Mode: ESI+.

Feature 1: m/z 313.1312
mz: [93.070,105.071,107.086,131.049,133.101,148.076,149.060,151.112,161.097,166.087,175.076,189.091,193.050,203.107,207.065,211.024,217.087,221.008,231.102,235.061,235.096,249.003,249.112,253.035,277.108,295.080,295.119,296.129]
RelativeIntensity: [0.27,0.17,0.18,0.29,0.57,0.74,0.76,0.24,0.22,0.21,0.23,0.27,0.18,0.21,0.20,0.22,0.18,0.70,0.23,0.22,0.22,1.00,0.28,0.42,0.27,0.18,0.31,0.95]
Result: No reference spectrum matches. No confident formula. By mass alone: 133.101 C10H13+, 107.086 C8H11+, 105.071 C8H9+, 93.070 C7H9+. It comes off at 3.1 min.

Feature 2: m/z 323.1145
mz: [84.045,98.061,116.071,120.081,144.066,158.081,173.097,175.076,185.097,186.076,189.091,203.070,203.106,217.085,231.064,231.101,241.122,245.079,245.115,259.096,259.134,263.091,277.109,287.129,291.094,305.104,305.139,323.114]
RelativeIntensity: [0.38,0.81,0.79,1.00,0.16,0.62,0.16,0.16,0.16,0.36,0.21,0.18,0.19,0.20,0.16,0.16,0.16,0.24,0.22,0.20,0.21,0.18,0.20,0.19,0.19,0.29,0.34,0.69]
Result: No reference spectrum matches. No confident formula. Mass differences fit H2O to 305.104, CH2O2 to 277.109. By mass alone: 144.066 C6H10NO3+, 120.081 C8H10N+, 116.071 C5H10NO2+, 84.045 C4H6NO+. It comes off at 3.3 min.

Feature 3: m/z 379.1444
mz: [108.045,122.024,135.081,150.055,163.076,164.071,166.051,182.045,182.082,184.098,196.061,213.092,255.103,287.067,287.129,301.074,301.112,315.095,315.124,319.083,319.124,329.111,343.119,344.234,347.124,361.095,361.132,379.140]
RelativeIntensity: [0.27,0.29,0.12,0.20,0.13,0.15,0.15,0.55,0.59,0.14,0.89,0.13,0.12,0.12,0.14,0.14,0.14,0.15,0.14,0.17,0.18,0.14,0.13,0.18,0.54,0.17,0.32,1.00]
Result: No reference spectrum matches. Ranked ion formulas (unconfirmed): C19H21F2N2O4+ (78% of fragment height); C17H23N4O4S+ (76% of fragment height). Top candidate: [M+H]+ of C19H20F2N2O4. Mass differences fit C2H4O2 to 319.124. It comes off at 3.3 min.

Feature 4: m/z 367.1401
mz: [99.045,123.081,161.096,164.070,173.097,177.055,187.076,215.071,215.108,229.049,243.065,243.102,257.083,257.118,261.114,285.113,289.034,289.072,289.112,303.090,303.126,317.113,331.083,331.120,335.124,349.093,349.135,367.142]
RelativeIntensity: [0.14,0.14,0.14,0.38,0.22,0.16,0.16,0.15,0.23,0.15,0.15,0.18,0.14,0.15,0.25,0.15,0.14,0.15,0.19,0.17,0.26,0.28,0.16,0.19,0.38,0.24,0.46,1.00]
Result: Assigned ions: 303.126 C17H19O5+, 261.114 C15H17O4+, 215.108 C14H15O2+. Best ion formula, uncertain: C18H23O8+. It comes off at 3.1 min.
Possible structures for C18H22O8 [M+H]+ (probability): 2-[[4-(2,4-dicarboxybutyl)phenyl]methyl]pentanedioic acid, O=C(O)CCC(Cc1ccc(CC(CCC(=O)O)C(=O)O)cc1)C(=O)O: 14%; not listed: 86%

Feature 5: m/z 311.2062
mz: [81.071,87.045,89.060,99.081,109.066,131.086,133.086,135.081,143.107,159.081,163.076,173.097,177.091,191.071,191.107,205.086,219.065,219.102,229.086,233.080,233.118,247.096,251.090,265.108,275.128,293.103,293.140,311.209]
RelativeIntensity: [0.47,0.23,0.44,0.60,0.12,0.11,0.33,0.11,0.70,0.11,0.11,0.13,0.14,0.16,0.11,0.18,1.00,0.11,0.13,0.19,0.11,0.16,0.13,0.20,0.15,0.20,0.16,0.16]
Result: Best ion formula, uncertain: C14H31O7+. A better scan would help confirm this. It comes off at 3.2 min.

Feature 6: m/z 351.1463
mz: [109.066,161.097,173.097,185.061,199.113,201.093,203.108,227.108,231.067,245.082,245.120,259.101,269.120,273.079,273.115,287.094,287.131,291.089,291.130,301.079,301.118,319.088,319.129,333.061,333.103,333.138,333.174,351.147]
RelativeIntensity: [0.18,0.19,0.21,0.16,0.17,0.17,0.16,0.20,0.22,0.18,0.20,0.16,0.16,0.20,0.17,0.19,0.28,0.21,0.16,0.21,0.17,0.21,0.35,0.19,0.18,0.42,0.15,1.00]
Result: Best ion formula, uncertain: C18H23O7+. A better scan would help confirm this. It comes off at 3.3 min.

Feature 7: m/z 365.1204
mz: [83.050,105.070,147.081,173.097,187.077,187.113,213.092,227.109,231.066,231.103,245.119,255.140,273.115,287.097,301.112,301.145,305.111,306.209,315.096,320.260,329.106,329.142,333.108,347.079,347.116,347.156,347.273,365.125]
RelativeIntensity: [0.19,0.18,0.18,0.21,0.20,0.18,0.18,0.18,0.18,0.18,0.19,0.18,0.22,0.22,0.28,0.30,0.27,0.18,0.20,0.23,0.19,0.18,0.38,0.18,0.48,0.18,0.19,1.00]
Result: Best ion formula, uncertain: C18H21O8+. A better scan would help confirm this. It comes off at 3.2 min.

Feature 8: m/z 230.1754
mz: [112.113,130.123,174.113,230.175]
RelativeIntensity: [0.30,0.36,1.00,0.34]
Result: [M+H]+ of C12H23NO3, probably Icaridin, CCC(C)OC(=O)N1CCCCC1CCO. It comes off at 3.1 min.
Possible structures for C12H23NO3 [M+H]+ (probability): Icaridin, CCC(C)OC(=O)N1CCCCC1CCO: 81%; not listed: 19%

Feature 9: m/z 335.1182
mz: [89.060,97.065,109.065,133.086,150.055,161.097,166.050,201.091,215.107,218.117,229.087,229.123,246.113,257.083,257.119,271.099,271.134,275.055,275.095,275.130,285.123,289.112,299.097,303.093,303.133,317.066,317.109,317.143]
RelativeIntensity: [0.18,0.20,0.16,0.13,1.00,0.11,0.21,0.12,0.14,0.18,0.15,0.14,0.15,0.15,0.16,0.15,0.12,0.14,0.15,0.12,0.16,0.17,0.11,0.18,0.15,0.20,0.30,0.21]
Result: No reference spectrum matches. No confident formula. Mass differences fit H2O to 317.109, CH4O to 303.093, 2 H2O to 299.097, CH2O2 to 289.112. By mass alone: 89.060 C4H9O2+. It comes off at 3.4 min.

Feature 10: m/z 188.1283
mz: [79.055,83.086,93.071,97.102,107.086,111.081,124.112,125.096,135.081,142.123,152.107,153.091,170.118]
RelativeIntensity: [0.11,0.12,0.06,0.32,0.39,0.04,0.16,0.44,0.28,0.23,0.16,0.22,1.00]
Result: [M+H]+ of C9H17NO3; best candidate, uncertain: 9-amino-9-oxononanoic acid, NC(=O)CCCCCCCC(=O)O. It comes off at 3.2 min.
Possible structures for C9H17NO3 [M+H]+ (probability): 9-amino-9-oxononanoic acid, NC(=O)CCCCCCCC(=O)O: 53%; 8-amino-7-oxononanoic acid, CC(N)C(=O)CCCCCC(=O)O: 7%; 8-amino-2-methyl-8-oxooctanoic acid, CC(CCCCCC(N)=O)C(=O)O: 5%; not listed: 35%

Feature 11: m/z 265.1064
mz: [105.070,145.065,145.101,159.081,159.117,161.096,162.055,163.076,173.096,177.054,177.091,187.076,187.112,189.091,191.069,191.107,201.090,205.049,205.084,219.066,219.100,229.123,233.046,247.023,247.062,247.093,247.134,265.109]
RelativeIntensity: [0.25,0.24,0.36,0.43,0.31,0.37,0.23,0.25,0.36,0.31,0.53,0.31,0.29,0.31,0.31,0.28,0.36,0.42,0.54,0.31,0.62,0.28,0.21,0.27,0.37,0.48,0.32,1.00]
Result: Main product ions: 177.091 C11H13O2+, 159.081 C11H11O+. Likely formula C14H16O5 ([M+H]+, ion C14H17O5+). It comes off at 3.2 min.

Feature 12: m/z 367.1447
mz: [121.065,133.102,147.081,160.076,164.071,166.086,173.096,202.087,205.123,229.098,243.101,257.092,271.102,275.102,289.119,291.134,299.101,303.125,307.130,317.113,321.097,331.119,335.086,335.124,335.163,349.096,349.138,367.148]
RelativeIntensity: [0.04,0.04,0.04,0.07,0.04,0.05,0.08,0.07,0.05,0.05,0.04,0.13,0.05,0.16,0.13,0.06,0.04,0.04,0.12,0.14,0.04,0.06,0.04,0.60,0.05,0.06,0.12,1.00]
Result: Reads as metal adduct ion. It comes off at 3.1 min.

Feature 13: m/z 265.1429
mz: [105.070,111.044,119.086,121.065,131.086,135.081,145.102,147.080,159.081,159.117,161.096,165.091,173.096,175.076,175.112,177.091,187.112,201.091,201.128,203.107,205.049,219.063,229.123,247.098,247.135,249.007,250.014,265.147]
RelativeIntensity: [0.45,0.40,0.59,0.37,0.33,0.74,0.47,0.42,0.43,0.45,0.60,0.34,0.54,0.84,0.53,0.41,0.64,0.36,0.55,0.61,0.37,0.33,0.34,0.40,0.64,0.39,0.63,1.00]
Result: Composition C15H21O4+; not identified further. A better scan would help confirm this. It comes off at 3.1 min.

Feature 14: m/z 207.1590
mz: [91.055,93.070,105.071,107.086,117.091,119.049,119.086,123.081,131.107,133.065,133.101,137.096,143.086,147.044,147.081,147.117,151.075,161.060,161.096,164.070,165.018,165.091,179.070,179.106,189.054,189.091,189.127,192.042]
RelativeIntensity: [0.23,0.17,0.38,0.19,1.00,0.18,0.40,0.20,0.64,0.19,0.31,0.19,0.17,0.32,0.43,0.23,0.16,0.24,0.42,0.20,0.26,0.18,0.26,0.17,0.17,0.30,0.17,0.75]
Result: Likely formula C10H22O4 ([M+H]+, ion C10H23O4+). It comes off at 3.3 min.

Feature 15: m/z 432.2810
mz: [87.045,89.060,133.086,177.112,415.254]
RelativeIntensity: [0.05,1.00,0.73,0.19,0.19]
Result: Fragment formulas: 415.254 C18H39O10+, 133.086 C6H13O3+, 89.060 C4H9O2+. [M+NH4]+ of C18H38O10, probably Nonaethylene glycol, OCCOCCOCCOCCOCCOCCOCCOCCOCCO. It comes off at 3.0 min.
Possible structures for C18H38O10 [M+NH4]+ (probability): Nonaethylene glycol, OCCOCCOCCOCCOCCOCCOCCOCCOCCO: 88%; not listed: 12%

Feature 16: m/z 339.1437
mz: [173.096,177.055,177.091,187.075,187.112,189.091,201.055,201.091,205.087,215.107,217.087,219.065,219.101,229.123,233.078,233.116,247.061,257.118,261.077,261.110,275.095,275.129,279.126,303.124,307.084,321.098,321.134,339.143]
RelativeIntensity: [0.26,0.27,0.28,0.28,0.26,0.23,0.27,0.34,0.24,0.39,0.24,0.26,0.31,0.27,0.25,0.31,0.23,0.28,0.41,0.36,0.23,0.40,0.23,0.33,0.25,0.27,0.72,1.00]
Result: Fragments: 321.134 C17H21O6+, 261.077 C14H13O5+. Likely formula C17H22O7 ([M+H]+, ion C17H23O7+). It comes off at 3.4 min.

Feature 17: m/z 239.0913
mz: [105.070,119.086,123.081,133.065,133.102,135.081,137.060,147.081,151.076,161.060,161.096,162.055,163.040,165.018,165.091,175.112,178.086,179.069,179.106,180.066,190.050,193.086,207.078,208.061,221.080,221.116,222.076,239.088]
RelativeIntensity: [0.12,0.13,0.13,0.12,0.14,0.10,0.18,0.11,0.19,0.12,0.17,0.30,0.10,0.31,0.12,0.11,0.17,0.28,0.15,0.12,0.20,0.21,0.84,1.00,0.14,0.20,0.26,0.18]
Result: Composition C12H15O5+; not identified further. A better scan would help confirm this. It comes off at 3.3 min.

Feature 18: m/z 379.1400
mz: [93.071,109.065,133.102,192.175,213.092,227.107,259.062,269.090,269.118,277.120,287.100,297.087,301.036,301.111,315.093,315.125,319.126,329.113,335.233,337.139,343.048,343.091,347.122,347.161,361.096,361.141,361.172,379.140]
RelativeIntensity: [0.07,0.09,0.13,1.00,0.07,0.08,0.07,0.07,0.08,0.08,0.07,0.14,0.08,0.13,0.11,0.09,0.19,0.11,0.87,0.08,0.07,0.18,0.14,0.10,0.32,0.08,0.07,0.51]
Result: Best ion formula, uncertain: C19H23O8+. A better scan would help confirm this. Some main peaks are unassigned, so the spectrum may be mixed. It comes off at 3.2 min.

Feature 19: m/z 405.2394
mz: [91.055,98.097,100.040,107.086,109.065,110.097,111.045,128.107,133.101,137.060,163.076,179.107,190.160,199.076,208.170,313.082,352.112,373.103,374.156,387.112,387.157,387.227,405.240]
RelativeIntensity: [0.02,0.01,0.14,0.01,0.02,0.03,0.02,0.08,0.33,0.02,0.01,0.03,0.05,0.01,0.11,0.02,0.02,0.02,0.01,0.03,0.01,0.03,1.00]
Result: Main product ions: 208.170 C13H22NO+, 133.101 C10H13+, 100.040 C4H6NO2+. Best ion formula, uncertain: C22H33N2O5+. It comes off at 3.0 min.

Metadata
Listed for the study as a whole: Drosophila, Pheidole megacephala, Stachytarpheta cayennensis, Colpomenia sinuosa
Mass spectrometer: Q Exactive
Extract: methanol (100%)
Latitude and longitude as deposited: 21.62 N, 158.01 W
Method: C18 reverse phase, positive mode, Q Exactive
Material: seawater dissolved organic matter
Dataset: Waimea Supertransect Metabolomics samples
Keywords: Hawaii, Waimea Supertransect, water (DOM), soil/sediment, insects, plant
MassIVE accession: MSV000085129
